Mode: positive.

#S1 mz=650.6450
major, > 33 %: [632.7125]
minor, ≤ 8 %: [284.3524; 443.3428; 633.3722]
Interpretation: Ion formula C42H84NO3+; adduct and structure open. This scan alone may not settle the call. Much of the strong signal is not assigned to this ion. RT = 1482 s

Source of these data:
Source: Homo sapiens
Mass spectrometer: LTQ Velos ETD
Study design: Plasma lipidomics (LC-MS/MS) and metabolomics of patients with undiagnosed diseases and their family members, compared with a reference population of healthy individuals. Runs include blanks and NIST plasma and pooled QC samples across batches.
Material: blood plasma
Method: LC-MS/MS lipidomics, positive mode
Title: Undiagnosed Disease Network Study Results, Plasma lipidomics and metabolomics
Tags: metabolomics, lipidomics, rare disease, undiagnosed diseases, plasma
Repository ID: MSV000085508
